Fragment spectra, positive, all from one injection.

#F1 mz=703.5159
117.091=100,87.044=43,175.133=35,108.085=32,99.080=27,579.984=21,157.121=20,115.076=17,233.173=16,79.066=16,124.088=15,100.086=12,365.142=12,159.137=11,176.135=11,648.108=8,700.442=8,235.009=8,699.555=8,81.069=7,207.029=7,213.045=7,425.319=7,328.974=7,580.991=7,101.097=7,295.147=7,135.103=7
By mass alone: 117.091 C6H13O2+, 115.076 C6H11O2+, 99.080 C6H11O+, 87.044 C4H7O2+. Retention 9.8 min.

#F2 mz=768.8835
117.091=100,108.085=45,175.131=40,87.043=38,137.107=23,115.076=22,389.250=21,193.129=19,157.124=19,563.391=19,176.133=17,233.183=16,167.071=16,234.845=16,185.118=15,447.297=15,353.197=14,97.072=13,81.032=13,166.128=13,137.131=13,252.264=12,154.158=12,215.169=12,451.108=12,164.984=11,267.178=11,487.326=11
By mass alone: 137.107 C8H13N2+, 117.091 C6H13O2+, 115.076 C6H11O2+. Retention 9.9 min.

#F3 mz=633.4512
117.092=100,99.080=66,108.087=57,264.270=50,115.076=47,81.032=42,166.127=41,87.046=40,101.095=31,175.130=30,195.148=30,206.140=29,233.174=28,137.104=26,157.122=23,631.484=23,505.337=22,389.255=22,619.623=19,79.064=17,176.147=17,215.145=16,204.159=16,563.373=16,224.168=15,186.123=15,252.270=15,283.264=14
By mass alone: 157.122 C9H17O2+, 117.092 C6H13O2+, 115.076 C6H11O2+. Retention 9.9 min.

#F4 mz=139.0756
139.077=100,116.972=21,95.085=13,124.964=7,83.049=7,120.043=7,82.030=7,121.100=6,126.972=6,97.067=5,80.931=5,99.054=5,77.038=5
Neutral losses: CO2 to 95.085. By mass alone: 83.049 C5H7O+. Retention 9.9 min.

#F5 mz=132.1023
86.096=100 <C5H12N+>,98.004=17,115.966=13,103.956=12,132.103=12 <C6H14NO2+ precursor>,126.966=12,97.010=9,121.997=9,78.999=8,121.968=8,89.905=8,87.100=8,88.004=7,111.024=7,85.939=7,116.967=6,125.947=6,116.068=4
Ion C6H14NO2+, likely [M+H]+ of C6H13NO2; structure open. Likely class: Carboxylic acids and derivatives. This scan alone may not settle the call. Retention 10.0 min.
Structure candidates for C6H13NO2 [M+H]+, most likely first: 11% Leucine, CC(C)CC(N)C(=O)O | 4% Isoleucine, CCC(C)C(N)C(=O)O | 85% something else

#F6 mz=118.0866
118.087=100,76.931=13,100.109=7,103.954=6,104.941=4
Ion formula C5H12NO2+; adduct and structure open. Retention 10.0 min.

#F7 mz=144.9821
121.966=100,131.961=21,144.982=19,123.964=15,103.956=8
Reads as inorganic or metal-containing ion. Retention 10.0 min.

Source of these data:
Species: Homo sapiens
Mass spectrometer: maXis
Extract: ethanol extraction
Material: stool
Recent antibiotic use: <1 month
Project: CMI - UVA Fecal Metabolomics 10.11.2018
